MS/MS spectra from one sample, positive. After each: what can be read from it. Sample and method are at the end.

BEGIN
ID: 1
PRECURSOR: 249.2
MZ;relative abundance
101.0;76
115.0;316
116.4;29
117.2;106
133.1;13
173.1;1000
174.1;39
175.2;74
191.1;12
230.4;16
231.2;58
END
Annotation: Tentative composition C13H29O4+. This spectrum alone may not be enough to confirm it. RT 0.7 min. Collision energy 35.

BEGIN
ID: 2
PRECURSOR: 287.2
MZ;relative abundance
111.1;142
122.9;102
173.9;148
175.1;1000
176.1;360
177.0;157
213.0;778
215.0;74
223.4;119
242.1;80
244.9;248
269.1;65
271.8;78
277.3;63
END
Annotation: Tentative composition C18H23O3+. This spectrum alone may not be enough to confirm it. RT 5.4 min. Collision energy 35.

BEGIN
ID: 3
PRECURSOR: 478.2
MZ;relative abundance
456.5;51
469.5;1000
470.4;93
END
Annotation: Likely multiply charged ion. This ion alone may not settle the call. RT 16.1 min. Collision energy 35.

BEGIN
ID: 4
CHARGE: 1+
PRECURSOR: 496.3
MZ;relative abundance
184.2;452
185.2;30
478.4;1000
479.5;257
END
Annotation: Tentative composition C24H51NO7P+. This spectrum alone may not be enough to confirm it. RT 27.6 min. Collision energy 35.

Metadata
Organism listed for the study: Solanum melongena
MS platform: LTQ-FT (Thermo Fisher Scientific)
This injection: organism: Solanum melongena; cultivar: Senryounigou; tissue: peel of fruit
Study: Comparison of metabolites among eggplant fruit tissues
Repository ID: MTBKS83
